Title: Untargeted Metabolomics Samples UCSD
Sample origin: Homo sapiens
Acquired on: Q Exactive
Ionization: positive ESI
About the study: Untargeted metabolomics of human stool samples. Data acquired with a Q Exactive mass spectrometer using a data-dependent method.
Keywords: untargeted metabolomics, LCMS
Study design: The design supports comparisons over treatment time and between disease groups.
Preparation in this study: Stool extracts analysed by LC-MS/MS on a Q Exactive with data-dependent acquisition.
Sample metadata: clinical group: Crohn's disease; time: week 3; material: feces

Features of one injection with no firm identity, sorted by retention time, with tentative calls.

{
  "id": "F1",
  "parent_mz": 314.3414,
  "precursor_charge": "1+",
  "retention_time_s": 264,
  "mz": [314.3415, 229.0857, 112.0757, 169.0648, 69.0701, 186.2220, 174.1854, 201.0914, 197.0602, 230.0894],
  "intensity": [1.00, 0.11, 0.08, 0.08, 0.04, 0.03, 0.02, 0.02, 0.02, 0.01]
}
By mass alone: 174.1854 C10H24NO+, 112.0757 C6H10NO+, 69.0701 C5H9+.

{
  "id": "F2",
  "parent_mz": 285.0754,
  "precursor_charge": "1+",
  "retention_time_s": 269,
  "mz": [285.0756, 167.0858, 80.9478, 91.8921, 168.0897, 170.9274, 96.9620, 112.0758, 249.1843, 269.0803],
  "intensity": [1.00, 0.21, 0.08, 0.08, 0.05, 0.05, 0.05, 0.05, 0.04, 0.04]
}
Best ion formula, uncertain: C16H13O5+.

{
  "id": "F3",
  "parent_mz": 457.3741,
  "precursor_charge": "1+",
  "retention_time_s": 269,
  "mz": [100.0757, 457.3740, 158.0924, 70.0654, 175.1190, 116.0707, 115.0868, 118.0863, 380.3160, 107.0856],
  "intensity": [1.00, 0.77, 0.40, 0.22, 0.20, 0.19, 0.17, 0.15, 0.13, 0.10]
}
Likely formula C24H48N4O4 ([M+H]+, ion C24H49N4O4+). Likely class: Carboxylic acids and derivatives. Estimated probability 0.86.
Assigned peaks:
- 457.3740 = C24H49N4O4+ precursor
- 380.3160 = C23H42NO3+ (loss of CH7N3O)
- 175.1190 = C6H15N4O2+
- 158.0924 = C6H12N3O2+
- 118.0863 = C5H12NO2+
- 116.0707 = C5H10NO2+
- 115.0868 = C5H11N2O+
- 107.0856 = C8H11+
- 100.0757 = C5H10NO+
- 70.0654 = C4H8N+
Chance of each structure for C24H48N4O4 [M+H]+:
- CCCCCCCCCCCCCCCC(O)CC(=O)NC(CCCNC(=N)N)C(=O)O (in silico) 0.12
- CCCCCCC(O)CCCCCCCCCCC(=O)NC(CCCNC(=N)N)C(=O)O (in silico) 0.09
- not listed 0.79

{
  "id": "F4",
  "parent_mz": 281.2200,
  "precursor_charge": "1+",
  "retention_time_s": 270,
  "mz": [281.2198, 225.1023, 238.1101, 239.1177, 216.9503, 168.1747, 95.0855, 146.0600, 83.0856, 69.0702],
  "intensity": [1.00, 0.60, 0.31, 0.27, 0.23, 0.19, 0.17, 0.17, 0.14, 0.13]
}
By mass alone: 168.1747 C11H22N+, 83.0856 C6H11+, 69.0702 C5H9+.

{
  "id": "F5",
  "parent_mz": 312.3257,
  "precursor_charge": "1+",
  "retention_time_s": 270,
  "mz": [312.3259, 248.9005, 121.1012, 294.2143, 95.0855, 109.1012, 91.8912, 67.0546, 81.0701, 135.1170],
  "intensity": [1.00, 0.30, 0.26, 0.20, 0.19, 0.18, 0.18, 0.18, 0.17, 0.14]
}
Best ion formula, uncertain: C20H42NO+. Possibly formed in the source.

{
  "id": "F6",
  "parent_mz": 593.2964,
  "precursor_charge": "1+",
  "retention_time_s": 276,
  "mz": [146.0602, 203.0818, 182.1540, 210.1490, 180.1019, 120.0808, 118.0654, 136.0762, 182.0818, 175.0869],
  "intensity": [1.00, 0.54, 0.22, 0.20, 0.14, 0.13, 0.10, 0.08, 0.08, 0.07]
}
Best ion formula, uncertain: C32H41N4O7+. Estimated probability 0.87.
Assigned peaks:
- 210.1490 = C12H20NO2+
- 203.0818 = C11H11N2O2+
- 182.1540 = C11H20NO+
- 182.0818 = C9H12NO3+
- 180.1019 = C10H14NO2+
- 175.0869 = C10H11N2O+
- 146.0602 = C9H8NO+
- 136.0762 = C8H10NO+
- 120.0808 = C8H10N+
- 118.0654 = C8H8N+

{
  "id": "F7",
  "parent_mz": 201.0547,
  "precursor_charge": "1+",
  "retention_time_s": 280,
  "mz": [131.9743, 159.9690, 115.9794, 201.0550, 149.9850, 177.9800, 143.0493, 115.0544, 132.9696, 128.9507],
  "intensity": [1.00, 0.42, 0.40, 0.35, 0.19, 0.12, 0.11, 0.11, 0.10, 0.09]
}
Best ion formula, uncertain: C12H9O3+. Possibly formed in the source. Much of the strong signal is not assigned to this ion.

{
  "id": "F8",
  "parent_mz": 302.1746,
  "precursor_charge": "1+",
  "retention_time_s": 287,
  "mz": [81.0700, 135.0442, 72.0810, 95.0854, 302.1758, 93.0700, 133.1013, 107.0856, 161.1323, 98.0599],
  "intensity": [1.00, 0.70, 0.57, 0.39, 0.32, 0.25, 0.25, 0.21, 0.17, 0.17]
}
Tentatively Piperamide-C7:1, O=C(CCCCC=Cc1ccc2c(c1)OCO2)N1CCCC1 (C18H23NO3, [M+H]+). Likely class: Benzodioxoles. Estimated probability 0.66.
Assigned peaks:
- 302.1758 = C18H24NO3+ precursor
- 161.1323 = C12H17+ (loss of C6H7NO3)
- 135.0442 = C8H7O2+ (loss of C10H17NO)
- 133.1013 = C10H13+ (loss of C8H11NO3)
- 107.0856 = C8H11+ (loss of C10H13NO3)
- 98.0599 = C5H8NO+
- 95.0854 = C7H11+
- 93.0700 = C7H9+
- 81.0700 = C6H9+
- 72.0810 = C4H10N+
Chance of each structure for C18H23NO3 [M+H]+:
- Piperamide-C7:1, O=C(CCCCC=Cc1ccc2c(c1)OCO2)N1CCCC1 0.66
- not listed 0.34

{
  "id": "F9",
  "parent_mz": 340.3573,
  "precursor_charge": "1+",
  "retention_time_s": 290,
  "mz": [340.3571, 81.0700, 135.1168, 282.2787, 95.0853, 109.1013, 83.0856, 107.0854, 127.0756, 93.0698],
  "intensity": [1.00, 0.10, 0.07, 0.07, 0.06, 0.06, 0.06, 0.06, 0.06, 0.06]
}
Best ion formula, uncertain: C22H46NO+. Estimated probability 0.84.
Assigned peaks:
- 340.3571 = C22H46NO+ precursor
- 282.2787 = C18H36NO+ (loss of C4H10)
- 135.1168 = C10H15+
- 109.1013 = C8H13+
- 107.0854 = C8H11+
- 95.0853 = C7H11+
- 93.0698 = C7H9+
- 83.0856 = C6H11+
- 81.0700 = C6H9+
Chance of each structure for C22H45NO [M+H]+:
- Docosanamide, CCCCCCCCCCCCCCCCCCCCCC(N)=O 0.10
- not listed 0.90

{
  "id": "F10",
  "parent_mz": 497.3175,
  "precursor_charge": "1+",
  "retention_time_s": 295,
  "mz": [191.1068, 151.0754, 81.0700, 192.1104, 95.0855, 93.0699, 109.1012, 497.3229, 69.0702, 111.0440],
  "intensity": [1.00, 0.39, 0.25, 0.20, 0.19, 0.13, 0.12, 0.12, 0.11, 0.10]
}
By mass alone: 111.0440 C6H7O2+, 109.1012 C8H13+, 95.0855 C7H11+, 93.0699 C7H9+, 81.0700 C6H9+, 69.0702 C5H9+. Formula candidates: C31H46O3P+, score 0.13.

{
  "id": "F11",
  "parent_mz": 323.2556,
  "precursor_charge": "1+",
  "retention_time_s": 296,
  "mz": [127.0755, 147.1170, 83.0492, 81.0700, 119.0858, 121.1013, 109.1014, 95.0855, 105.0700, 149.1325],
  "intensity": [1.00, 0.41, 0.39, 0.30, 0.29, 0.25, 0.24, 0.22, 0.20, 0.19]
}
By mass alone: 121.1013 C9H13+, 119.0858 C9H11+, 109.1014 C8H13+, 105.0700 C8H9+, 95.0855 C7H11+, 83.0492 C5H7O+, 81.0700 C6H9+. Formula candidates: C18H36NaO3+, score 0.12.

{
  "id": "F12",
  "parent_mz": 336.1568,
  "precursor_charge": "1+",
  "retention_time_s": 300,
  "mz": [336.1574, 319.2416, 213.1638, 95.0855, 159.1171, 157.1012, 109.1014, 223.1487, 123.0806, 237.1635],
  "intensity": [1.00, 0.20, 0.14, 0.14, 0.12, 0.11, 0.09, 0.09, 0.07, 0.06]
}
Best ion formula, uncertain: C19H23NNaO3+. Another ion of the same compound would help confirm this. Estimated probability 0.75.
Assigned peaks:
- 336.1574 = C19H23NNaO3+ precursor
- 237.1635 = C18H21+ (loss of CH2NNaO3)
- 223.1487 = C17H19+ (loss of C2H4NNaO3)
- 213.1638 = C16H21+ (loss of C3H2NNaO3)
- 159.1171 = C12H15+ (loss of C7H8NNaO3)
- 157.1012 = C12H13+ (loss of C7H10NNaO3)
- 123.0806 = C8H11O+
- 109.1014 = C8H13+
- 95.0855 = C7H11+

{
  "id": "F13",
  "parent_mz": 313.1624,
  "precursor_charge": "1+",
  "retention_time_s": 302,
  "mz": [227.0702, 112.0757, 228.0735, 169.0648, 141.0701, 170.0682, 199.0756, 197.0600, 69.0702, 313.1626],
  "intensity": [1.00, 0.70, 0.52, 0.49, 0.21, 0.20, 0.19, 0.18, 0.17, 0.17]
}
By mass alone: 141.0701 C11H9+, 112.0757 C6H10NO+, 69.0702 C5H9+.

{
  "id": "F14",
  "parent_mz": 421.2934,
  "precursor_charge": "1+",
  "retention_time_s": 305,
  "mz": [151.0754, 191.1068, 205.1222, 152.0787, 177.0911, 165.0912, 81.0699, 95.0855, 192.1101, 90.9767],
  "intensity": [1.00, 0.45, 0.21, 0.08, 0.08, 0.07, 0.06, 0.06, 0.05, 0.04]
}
Likely formula C25H40O5 ([M+H]+, ion C25H41O5+). Estimated probability 0.85.
Assigned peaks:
- 205.1222 = C13H17O2+
- 191.1068 = C12H15O2+
- 177.0911 = C11H13O2+
- 165.0912 = C10H13O2+
- 151.0754 = C9H11O2+
- 95.0855 = C7H11+
- 81.0699 = C6H9+

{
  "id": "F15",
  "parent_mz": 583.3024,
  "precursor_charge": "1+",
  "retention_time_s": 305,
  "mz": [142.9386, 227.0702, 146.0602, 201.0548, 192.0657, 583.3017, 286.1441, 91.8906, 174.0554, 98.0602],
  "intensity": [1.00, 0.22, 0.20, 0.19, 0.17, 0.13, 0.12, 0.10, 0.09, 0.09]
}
By mass alone: 98.0602 C5H8NO+.

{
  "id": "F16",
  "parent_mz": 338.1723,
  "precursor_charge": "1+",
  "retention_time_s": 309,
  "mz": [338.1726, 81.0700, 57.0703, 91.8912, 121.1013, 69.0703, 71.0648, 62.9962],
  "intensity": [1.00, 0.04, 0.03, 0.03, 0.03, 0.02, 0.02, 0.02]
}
Likely formula C19H25NO3 ([M+Na]+, ion C19H25NNaO3+). Estimated probability 0.70.
Assigned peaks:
- 338.1726 = C19H25NNaO3+ precursor
- 121.1013 = C9H13+
- 81.0700 = C6H9+
- 69.0703 = C5H9+
- 57.0703 = C4H9+
Chance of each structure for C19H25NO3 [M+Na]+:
- Dopamantine, O=C(NCCc1ccc(O)c(O)c1)C12CC3CC(CC(C3)C1)C2 0.49
- not listed 0.51

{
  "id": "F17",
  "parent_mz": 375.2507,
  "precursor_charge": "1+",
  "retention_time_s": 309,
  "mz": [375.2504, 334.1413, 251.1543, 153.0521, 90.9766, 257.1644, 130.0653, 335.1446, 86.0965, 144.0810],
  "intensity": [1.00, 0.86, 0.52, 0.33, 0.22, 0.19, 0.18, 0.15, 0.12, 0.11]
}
By mass alone: 144.0810 C10H10N+, 130.0653 C9H8N+, 86.0965 C5H12N+. Often a marker: 130.0653 (indole methylene); isomers are possible.

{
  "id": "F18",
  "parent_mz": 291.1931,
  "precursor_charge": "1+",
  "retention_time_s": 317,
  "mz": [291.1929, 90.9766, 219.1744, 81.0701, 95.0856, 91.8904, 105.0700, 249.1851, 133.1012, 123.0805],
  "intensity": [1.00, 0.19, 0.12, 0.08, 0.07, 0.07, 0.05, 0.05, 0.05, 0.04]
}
By mass alone: 123.0805 C8H11O+, 95.0856 C7H11+, 81.0701 C6H9+.

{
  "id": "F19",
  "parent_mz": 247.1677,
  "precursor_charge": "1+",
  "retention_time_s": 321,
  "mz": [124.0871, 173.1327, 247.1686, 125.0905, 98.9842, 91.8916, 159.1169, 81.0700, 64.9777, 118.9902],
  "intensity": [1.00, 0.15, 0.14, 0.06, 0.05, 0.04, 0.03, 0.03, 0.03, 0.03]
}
Possibly a dimer of the ion at 124.0871. By mass alone: 173.1327 C13H17+, 124.0871 C6H10N3+.

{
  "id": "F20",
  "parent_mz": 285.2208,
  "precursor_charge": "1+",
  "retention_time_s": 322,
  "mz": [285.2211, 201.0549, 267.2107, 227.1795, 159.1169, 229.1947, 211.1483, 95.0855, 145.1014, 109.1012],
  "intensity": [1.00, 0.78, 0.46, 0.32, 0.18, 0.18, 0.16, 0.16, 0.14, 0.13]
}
The ion is C20H29O+. Estimated probability 1.00.
Assigned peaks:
- 285.2211 = C20H29O+ precursor
- 267.2107 = C20H27+ (loss of H2O)
- 229.1947 = C17H25+ (loss of C3H4O)
- 227.1795 = C17H23+ (loss of C3H6O)
- 211.1483 = C16H19+ (loss of C4H10O)
- 159.1169 = C12H15+ (loss of C8H14O)
- 145.1014 = C11H13+ (loss of C9H16O)
- 109.1012 = C8H13+ (loss of C12H16O)
- 95.0855 = C7H11+ (loss of C13H18O)

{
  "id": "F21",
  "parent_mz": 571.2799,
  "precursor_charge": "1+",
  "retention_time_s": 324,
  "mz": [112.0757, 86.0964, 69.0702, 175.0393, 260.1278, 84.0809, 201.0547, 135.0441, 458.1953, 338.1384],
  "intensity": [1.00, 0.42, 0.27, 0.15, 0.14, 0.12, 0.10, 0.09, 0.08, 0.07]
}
Likely formula C34H38N2O6 ([M+H]+, ion C34H39N2O6+). Likely class: Benzodioxoles. Estimated probability 0.99.
Assigned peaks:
- 458.1953 = C28H28NO5+ (loss of C6H11NO)
- 338.1384 = C20H20NO4+
- 260.1278 = C15H18NO3+
- 201.0547 = C12H9O3+
- 175.0393 = C10H7O3+
- 135.0441 = C8H7O2+
- 112.0757 = C6H10NO+
- 86.0964 = C5H12N+
- 84.0809 = C5H10N+
- 69.0702 = C5H9+
Chance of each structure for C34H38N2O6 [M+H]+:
- O=C(C1C=CC(c2ccc3c(c2)OCO3)C(C(=O)N2CCCCC2)C1C=Cc1ccc2c(c1)OCO2)N1CCCCC1 0.18
- Pipercyclobutanamide A(rel), O=C(C=CC1C(C=Cc2ccc3c(c2)OCO3)C(C(=O)N2CCCCC2)C1c1ccc2c(c1)OCO2)N1CCCCC1 0.09
- O=C(C1C=CC(c2ccc3c(c2)OCO3)C(C=Cc2ccc3c(c2)OCO3)C1C(=O)N1CCCCC1)N1CCCCC1 0.09
- O=C(C=CC1C(c2ccc3c(c2)OCO3)C=CC(C(=O)N2CCCCC2)C1c1ccc2c(c1)OCO2)N1CCCCC1 0.08
- O=C(C=CC1C(c2ccc3c(c2)OCO3)C(C=CC(=O)N2CCCCC2)C1c1ccc2c(c1)OCO2)N1CCCCC1 0.03
- not listed 0.53

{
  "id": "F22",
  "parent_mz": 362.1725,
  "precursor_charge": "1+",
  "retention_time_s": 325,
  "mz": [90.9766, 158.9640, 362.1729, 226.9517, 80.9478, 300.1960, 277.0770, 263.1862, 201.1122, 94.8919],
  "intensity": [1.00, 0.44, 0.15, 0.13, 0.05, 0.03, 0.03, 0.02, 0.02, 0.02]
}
Best ion formula, uncertain: C21H25NNaO3+. Another ion of the same compound would help confirm this. Much of the strong signal is not assigned to this ion.

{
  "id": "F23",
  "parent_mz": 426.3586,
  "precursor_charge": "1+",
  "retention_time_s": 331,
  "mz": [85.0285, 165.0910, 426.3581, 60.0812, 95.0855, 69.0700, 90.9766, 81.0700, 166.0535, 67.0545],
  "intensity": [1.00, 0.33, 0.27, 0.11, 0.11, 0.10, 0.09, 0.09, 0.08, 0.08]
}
The ion is C25H48NO4+. Likely class: Fatty Acyls. A better scan would help confirm this. Estimated probability 0.94.
Assigned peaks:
- 426.3581 = C25H48NO4+ precursor
- 165.0910 = C10H13O2+
- 95.0855 = C7H11+
- 85.0285 = C4H5O2+
- 81.0700 = C6H9+
- 69.0700 = C5H9+
- 67.0545 = C5H7+
- 60.0812 = C3H10N+

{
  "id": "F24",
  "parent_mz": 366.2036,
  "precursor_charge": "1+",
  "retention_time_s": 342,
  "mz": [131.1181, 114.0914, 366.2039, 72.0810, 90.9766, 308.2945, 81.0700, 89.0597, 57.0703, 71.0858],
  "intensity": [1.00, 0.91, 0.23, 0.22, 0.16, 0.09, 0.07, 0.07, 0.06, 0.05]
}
The ion is C21H29NNaO3+. Another ion of the same compound would help confirm this.

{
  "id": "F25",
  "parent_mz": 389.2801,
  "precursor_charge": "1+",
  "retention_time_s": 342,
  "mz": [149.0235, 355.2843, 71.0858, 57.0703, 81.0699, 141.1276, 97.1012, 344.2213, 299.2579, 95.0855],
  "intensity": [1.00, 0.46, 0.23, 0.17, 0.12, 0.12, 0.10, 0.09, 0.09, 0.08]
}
By mass alone: 141.1276 C9H17O+, 97.1012 C7H13+, 95.0855 C7H11+, 81.0699 C6H9+, 71.0858 C5H11+, 57.0703 C4H9+.

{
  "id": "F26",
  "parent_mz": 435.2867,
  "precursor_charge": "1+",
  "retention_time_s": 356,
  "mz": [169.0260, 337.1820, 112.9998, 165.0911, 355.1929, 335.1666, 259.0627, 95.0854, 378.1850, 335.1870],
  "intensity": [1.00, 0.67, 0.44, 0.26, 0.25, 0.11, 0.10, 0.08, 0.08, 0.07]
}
Best ion formula, uncertain: C24H44KO4+. Another ion of the same compound would help confirm this. Estimated probability 0.86.
Assigned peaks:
- 169.0260 = C6H10KO3+
- 165.0911 = C10H13O2+
- 112.9998 = C3H6KO2+
- 95.0854 = C7H11+

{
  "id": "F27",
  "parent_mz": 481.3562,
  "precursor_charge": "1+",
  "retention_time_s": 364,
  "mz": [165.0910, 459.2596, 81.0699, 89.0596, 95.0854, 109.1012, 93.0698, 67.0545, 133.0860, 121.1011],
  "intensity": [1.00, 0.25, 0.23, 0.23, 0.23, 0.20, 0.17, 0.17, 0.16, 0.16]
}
By mass alone: 133.0860 C6H13O3+, 121.1011 C9H13+, 109.1012 C8H13+, 95.0854 C7H11+, 93.0698 C7H9+, 89.0596 C4H9O2+, 81.0699 C6H9+, 67.0545 C5H7+. Often a marker: 133.0860 (polyethylene glycol unit), 89.0596 (polyethylene glycol unit); isomers are possible.

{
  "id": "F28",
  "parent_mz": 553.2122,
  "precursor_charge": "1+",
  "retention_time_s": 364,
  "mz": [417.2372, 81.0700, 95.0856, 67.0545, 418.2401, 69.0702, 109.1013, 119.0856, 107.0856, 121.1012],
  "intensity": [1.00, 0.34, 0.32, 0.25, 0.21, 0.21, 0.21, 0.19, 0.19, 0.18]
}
By mass alone: 121.1012 C9H13+, 119.0856 C9H11+, 109.1013 C8H13+, 107.0856 C8H11+, 95.0856 C7H11+, 81.0700 C6H9+, 69.0702 C5H9+, 67.0545 C5H7+.

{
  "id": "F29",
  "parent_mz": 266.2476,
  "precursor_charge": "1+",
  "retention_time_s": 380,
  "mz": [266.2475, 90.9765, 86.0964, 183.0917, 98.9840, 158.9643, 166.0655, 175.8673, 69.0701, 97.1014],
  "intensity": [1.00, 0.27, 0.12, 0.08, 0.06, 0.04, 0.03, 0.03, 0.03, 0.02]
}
By mass alone: 97.1014 C7H13+, 86.0964 C5H12N+, 69.0701 C5H9+. Often a marker: 86.0964 (leucine or isoleucine immonium); isomers are possible.

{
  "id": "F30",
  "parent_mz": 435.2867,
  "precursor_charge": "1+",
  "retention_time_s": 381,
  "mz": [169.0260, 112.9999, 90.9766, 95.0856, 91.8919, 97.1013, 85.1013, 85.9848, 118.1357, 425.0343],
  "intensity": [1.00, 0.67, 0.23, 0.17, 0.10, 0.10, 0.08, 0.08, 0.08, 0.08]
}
Likely formula C22H43O6P ([M+H]+, ion C22H44O6P+). A better scan would help confirm this. Estimated probability 0.87.
Assigned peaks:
- 169.0260 = C4H10O5P+
- 112.9999 = CH6O4P+
- 97.1013 = C7H13+
- 95.0856 = C7H11+
- 85.1013 = C6H13+
Chance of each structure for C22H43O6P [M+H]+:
- CCCCCCCCC=CCCCCCCC=COCC(O)COP(=O)(O)OC (in silico) 0.12
- not listed 0.88
